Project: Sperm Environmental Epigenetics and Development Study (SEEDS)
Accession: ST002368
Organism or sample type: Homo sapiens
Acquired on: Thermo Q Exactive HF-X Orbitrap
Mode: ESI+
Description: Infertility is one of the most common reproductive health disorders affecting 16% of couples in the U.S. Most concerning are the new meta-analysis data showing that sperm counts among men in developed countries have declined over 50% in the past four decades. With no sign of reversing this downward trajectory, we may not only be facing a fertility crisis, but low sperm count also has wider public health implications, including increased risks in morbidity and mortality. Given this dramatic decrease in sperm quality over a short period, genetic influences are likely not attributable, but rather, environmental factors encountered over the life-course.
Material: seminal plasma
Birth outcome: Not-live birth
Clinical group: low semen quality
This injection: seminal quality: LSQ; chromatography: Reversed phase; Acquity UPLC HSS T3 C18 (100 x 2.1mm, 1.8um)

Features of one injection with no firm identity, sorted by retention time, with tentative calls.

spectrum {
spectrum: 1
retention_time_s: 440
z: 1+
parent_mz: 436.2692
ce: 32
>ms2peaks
436.2698 <999> [precursor]
98.0967 <460> [C6H12N+]
72.0808 <285> [C4H10N+]
197.1656 <261>
110.0715 <251>
70.0652 <223> [C4H8N+]
212.1400 <107>
418.2589 <102> [C24H36NO5+ (loss of H2O)]
81.0699 <94> [C6H9+]
113.0707 <63>
88.0394 <57> [C3H6NO2+]
86.0970 <52> [C5H12N+]
115.0864 <45>
55.0546 <43> [C4H7+]
239.1453 <42>
187.1094 <42>
169.1708 <40>
400.2496 <40> [C24H34NO4+ (loss of 2 H2O)]
403.2274 <37>
225.1607 <37>
287.1377 <34>
251.1421 <33>
}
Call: Composition C24H38NO6+; not identified further. A better scan would help confirm this. The spectrum may be mixed.

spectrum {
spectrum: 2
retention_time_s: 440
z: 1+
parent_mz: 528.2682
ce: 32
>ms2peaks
373.1987 <999>
528.2679 <881> [precursor]
110.0718 <61> [C5H8N3+]
355.1871 <53>
483.2463 <47> [C25H36N2NaO6+ (loss of CH3NO)]
70.0653 <45> [C4H8N+]
86.0966 <39>
84.0445 <30>
84.0809 <29>
129.1028 <25>
178.0596 <22>
510.2604 <13>
223.1445 <13>
101.0707 <12>
132.0565 <10>
}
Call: Tentative composition C26H39N3NaO7+.
Ranked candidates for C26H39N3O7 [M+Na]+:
- 0.28 CCCCCC(O)C=CC1C(CC=CCCCC(=O)O)C(=O)CC1(O)n1cnc(CC(N)C(=O)O)c1
- 0.72 none of these

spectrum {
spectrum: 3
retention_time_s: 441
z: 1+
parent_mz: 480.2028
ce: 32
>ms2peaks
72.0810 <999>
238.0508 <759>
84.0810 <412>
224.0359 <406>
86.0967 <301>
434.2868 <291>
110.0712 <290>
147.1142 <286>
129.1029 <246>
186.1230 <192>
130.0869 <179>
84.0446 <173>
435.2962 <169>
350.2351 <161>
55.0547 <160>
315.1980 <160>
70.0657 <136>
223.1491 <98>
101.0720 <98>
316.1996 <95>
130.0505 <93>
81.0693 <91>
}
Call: By mass alone: 130.0869 C6H12NO2+, 130.0505 C5H8NO3+, 129.1029 C6H13N2O+, 110.0712 C5H8N3+, 86.0967 C5H12N+, 84.0810 C5H10N+, 84.0446 C4H6NO+, 72.0810 C4H10N+, 70.0657 C4H8N+, 55.0547 C4H7+. Formula: undetermined. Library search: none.

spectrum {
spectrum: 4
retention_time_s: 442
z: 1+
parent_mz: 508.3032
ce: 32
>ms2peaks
110.0714 <999> [C5H8N3+]
463.2990 <583>
156.0767 <332> [C6H10N3O2+]
111.0750 <226>
157.0797 <108>
95.0603 <107> [C5H7N2+]
491.2929 <88>
445.2871 <85>
508.3044 <67> [precursor]
83.0604 <64> [C4H7N2+]
112.0870 <60> [C5H10N3+]
465.3132 <55>
462.2945 <47>
93.0449 <36>
81.0697 <25>
96.0637 <22>
464.2914 <21>
159.1176 <21>
427.2787 <18>
428.2658 <14>
160.1203 <13>
113.0709 <12>
}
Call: Ion C26H42N3O7+, likely [M+H]+ of C26H41N3O7; structure open. A better scan would help confirm this.

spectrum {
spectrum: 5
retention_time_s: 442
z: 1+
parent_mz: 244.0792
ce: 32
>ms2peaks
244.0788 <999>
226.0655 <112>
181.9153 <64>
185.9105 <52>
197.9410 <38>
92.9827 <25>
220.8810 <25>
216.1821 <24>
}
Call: Tentative composition C8H15NNaO6+. A better scan would help confirm this.

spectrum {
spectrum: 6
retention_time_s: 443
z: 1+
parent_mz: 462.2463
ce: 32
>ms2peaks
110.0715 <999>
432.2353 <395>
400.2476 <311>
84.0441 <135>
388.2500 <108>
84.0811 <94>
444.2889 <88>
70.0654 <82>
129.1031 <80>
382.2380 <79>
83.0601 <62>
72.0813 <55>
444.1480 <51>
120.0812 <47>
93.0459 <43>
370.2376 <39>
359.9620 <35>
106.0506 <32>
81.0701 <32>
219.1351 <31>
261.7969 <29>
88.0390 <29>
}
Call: Tentative composition C23H37NNaO7+. This ion alone may not settle the call.

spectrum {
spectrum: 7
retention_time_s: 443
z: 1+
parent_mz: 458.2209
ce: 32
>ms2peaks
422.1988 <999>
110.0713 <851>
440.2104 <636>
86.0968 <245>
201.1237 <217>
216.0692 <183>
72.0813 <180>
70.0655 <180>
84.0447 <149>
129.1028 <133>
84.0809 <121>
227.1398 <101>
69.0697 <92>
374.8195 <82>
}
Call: Mass differences fit H2O to 440.2104. By mass alone: 129.1028 C6H13N2O+, 110.0713 C5H8N3+, 86.0968 C5H12N+, 84.0809 C5H10N+, 84.0447 C4H6NO+, 72.0813 C4H10N+, 70.0655 C4H8N+, 69.0697 C5H9+. Formula: undetermined. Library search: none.

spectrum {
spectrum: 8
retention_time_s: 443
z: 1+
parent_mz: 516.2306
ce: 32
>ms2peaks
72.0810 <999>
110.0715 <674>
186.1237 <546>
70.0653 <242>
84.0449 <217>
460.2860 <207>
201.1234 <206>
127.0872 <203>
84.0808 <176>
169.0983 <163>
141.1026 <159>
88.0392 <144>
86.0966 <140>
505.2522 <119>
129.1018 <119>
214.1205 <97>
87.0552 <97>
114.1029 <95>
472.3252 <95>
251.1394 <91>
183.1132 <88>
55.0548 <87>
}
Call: By mass alone: 141.1026 C7H13N2O+, 127.0872 C6H11N2O+, 114.1029 C5H12N3+, 110.0715 C5H8N3+, 88.0392 C3H6NO2+, 87.0552 C3H7N2O+, 86.0966 C5H12N+, 84.0808 C5H10N+, 84.0449 C4H6NO+, 72.0810 C4H10N+, 70.0653 C4H8N+, 55.0548 C4H7+. Formula: undetermined. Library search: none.

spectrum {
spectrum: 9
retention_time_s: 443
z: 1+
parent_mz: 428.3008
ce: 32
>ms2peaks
428.3010 <999> [precursor]
396.2745 <248> [C22H38NO5+ (loss of CH4O)]
268.1905 <129> [C15H26NO3+]
93.0700 <44> [C7H9+]
83.0858 <32> [C6H11+]
378.2635 <30> [C22H36NO4+ (loss of CH6O2)]
111.0806 <28> [C7H11O+]
266.1753 <18> [C15H24NO3+]
254.1757 <17> [C14H24NO3+]
55.0547 <17> [C4H7+]
250.1798 <13> [C15H24NO2+]
91.0544 <9>
410.2951 <8>
107.0656 <8>
125.0968 <7>
67.0544 <7>
110.0715 <7>
153.1160 <7>
69.0698 <7>
107.0842 <6>
55.0182 <5>
140.1075 <5>
}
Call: Ion C23H42NO6+, likely [M+H]+ of C23H41NO6; structure open.
Ranked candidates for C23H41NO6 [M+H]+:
- 0.06 CCC1OC(=O)C(C)C(=O)C(C)C(C)C(C)(OC)CC(C)C(=N)C(C)C(O)C1(C)O
- 0.04 CCC1OC(=O)C(C)C(=O)C(C)CC(C)(OC)CC(C)C(=NC)C(C)C(O)C1(C)O
- 0.90 none of these

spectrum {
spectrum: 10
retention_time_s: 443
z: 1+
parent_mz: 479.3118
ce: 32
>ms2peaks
479.3112 <999> [precursor]
434.2902 <139> [C25H40NO5+ (loss of CH3NO)]
72.0808 <54> [C4H10N+]
110.0719 <41>
84.0810 <39> [C5H10N+]
306.2062 <29> [C18H28NO3+]
129.1039 <28>
363.2263 <26>
93.0700 <24> [C7H9+]
350.2335 <22> [C20H32NO4+]
81.0701 <21> [C6H9+]
84.0447 <18> [C4H6NO+]
86.0964 <18> [C5H12N+]
223.1443 <17> [C12H19N2O2+]
318.2099 <17>
55.0547 <15> [C4H7+]
351.2293 <15> [C19H31N2O4+]
83.0855 <14> [C6H11+]
222.1498 <13> [C13H20NO2+]
359.6873 <13>
120.0812 <13> [C8H10N+]
234.1508 <12>
}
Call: Composition C26H43N2O6+; not identified further. A better scan would help confirm this.

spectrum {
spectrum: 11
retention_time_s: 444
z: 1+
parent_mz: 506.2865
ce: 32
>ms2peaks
488.2755 <999> [C26H38N3O6+ (loss of H2O)]
506.2863 <864> [precursor]
156.0770 <603> [C6H10N3O2+]
110.0714 <491> [C5H8N3+]
442.2705 <284> [C25H36N3O4+ (loss of CH2O2 + H2O)]
424.2593 <65> [C25H34N3O3+ (loss of CH6O4)]
425.2442 <62> [C25H33N2O4+ (loss of CH7NO3)]
470.2676 <44>
234.1605 <39>
95.0605 <34>
444.2897 <33>
427.2560 <26>
81.0702 <25>
136.0871 <24>
105.0696 <20>
112.0868 <19>
119.0856 <18>
91.0539 <17>
185.0988 <17>
147.0804 <17>
83.0600 <16>
156.0989 <15>
}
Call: Ion C26H40N3O7+, likely [M+H]+ of C26H39N3O7; structure open.

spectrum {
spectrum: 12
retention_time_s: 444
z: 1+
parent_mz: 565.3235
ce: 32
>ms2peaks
110.0716 <999> [C5H8N3+]
565.3239 <896> [precursor]
547.3134 <772> [C28H43N4O7+ (loss of H2O)]
444.2862 <411> [C25H38N3O4+]
86.0966 <399> [C5H12N+]
156.0768 <253> [C6H10N3O2+]
84.0444 <227> [C4H6NO+]
84.0810 <219> [C5H10N+]
129.1023 <211> [C6H13N2O+]
490.2902 <170> [C26H40N3O6+ (loss of C2H5NO2)]
136.0739 <165>
201.1248 <157>
213.0968 <156> [C7H17O7+]
70.0652 <151> [C4H8N+]
72.0808 <139> [C4H10N+]
195.0879 <101> [C8H11N4O2+]
120.0808 <95> [C8H10N+]
529.3037 <89> [C28H41N4O6+ (loss of 2 H2O)]
101.0710 <82> [C4H9N2O+]
83.0603 <80> [C4H7N2+]
102.0548 <72> [C4H8NO2+]
427.2602 <66> [C25H35N2O4+]
}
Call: Tentative composition C28H45N4O8+. The spectrum may be mixed.

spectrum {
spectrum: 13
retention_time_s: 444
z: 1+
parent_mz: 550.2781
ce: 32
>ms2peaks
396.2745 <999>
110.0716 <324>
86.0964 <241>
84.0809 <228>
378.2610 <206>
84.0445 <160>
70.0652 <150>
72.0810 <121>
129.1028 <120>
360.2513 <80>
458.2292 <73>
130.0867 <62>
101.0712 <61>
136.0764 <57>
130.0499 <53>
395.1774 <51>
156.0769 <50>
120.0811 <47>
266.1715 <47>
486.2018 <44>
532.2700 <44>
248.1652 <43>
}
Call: By mass alone: 136.0764 C8H10NO+, 130.0867 C6H12NO2+, 130.0499 C5H8NO3+, 129.1028 C6H13N2O+, 110.0716 C5H8N3+, 101.0712 C4H9N2O+, 86.0964 C5H12N+, 84.0809 C5H10N+, 84.0445 C4H6NO+, 72.0810 C4H10N+, 70.0652 C4H8N+. Formula: undetermined. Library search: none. The spectrum may be mixed.

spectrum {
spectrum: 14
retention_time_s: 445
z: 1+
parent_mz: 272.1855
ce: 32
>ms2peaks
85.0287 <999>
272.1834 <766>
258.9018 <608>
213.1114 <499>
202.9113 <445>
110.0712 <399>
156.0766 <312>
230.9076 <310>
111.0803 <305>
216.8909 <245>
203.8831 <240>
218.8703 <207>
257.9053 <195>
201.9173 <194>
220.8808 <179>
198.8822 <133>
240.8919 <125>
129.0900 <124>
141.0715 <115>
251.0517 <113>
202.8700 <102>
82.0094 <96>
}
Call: Mass differences fit C3H9N to 213.1114. By mass alone: 111.0803 C7H11O+, 110.0712 C5H8N3+, 85.0287 C4H5O2+. Formula: undetermined. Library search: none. The spectrum may be mixed.

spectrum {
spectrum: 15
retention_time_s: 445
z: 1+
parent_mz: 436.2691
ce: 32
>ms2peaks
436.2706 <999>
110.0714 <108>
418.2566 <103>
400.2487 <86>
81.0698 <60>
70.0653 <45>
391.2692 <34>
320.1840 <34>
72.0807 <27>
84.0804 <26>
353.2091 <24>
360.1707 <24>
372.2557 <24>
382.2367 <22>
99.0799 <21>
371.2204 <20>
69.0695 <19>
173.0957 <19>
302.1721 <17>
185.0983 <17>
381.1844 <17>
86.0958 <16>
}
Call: Tentative composition C24H38NO6+.

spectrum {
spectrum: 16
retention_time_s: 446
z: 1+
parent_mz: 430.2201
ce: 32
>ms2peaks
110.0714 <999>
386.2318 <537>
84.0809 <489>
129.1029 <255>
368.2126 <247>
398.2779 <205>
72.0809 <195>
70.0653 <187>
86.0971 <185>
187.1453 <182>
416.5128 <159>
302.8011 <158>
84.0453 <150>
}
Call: Composition C22H33NNaO6+; not identified further. A better scan would help confirm this.

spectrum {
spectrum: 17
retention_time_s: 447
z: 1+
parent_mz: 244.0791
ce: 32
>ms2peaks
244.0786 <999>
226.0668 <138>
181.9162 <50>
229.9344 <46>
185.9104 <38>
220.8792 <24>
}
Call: Composition C8H15NNaO6+; not identified further. A better scan would help confirm this.

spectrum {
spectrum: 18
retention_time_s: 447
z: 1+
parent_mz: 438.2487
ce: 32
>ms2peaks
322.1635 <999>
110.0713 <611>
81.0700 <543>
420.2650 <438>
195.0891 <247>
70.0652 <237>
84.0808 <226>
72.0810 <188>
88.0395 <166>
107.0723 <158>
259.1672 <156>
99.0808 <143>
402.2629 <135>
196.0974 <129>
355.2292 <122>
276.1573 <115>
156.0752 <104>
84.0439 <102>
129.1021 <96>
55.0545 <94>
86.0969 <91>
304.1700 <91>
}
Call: Composition C23H36NO7+; not identified further. A better scan would help confirm this.

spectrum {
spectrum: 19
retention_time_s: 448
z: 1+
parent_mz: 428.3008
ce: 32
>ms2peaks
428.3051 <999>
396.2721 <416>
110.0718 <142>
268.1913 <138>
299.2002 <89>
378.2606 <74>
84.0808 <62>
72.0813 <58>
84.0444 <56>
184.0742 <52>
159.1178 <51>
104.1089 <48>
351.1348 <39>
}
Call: By mass alone: 84.0808 C5H10N+, 84.0444 C4H6NO+, 72.0813 C4H10N+. Formula: undetermined. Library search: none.

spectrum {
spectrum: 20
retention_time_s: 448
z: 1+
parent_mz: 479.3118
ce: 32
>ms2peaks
72.0809 <999> [C4H10N+]
461.2694 <980>
237.1223 <876>
84.0809 <745> [C5H10N+]
185.0968 <703> [C13H13O+]
110.0716 <672>
350.2342 <636> [C20H32NO4+]
125.0962 <521> [C8H13O+]
86.0967 <472> [C5H12N+]
84.0448 <468> [C4H6NO+]
462.2733 <451>
434.2695 <438>
223.1066 <423>
157.1009 <420> [C12H13+]
232.1354 <387>
120.0798 <377>
130.0491 <365> [C5H8NO3+]
433.2754 <352>
69.0702 <347> [C5H9+]
203.1055 <340>
140.0706 <334> [C7H10NO2+]
332.2286 <326>
}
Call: Composition C26H43N2O6+; not identified further. A better scan would help confirm this. The spectrum may be mixed.

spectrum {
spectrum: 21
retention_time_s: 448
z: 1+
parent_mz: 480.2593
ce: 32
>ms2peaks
480.2625 <999> [precursor]
238.1074 <79> [C12H16NO4+]
462.2521 <57>
72.0809 <55> [C4H10N+]
434.2562 <36>
224.0907 <35>
185.0960 <35> [C13H13O+]
187.1106 <33>
69.0701 <32> [C5H9+]
84.0444 <24> [C4H6NO+]
352.2484 <24> [C20H34NO4+]
130.0493 <22> [C5H8NO3+]
169.1009 <22> [C13H13+]
143.0860 <19> [C11H11+]
234.1494 <16> [C14H20NO2+]
157.1020 <16> [C12H13+]
317.2129 <15> [C23H27N+•]
159.1170 <14> [C12H15+]
110.0714 <14>
350.2419 <14>
125.0966 <14> [C8H13O+]
203.1040 <14>
}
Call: Tentative composition C25H38NO8+.

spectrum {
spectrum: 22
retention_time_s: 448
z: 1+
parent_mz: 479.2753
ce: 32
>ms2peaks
479.2780 <999> [precursor]
72.0809 <82> [C4H10N+]
461.2699 <72>
237.1225 <63>
185.0971 <48> [C13H13O+]
84.0808 <47> [C5H10N+]
110.0715 <47>
350.2332 <37> [C20H32NO4+]
434.2901 <32>
125.0968 <30> [C8H13O+]
223.1084 <30> [C11H15N2O3+]
130.0487 <28>
86.0967 <27> [C5H12N+]
332.2243 <25> [C23H28N2+•]
462.2562 <25>
120.0806 <23> [C8H10N+]
70.0652 <23> [C4H8N+]
143.0857 <23> [C11H11+]
232.1331 <23> [C14H18NO2+]
84.0442 <23> [C4H6NO+]
81.0697 <22> [C6H9+]
157.1013 <22> [C12H13+]
}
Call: Tentative composition C25H39N2O7+.
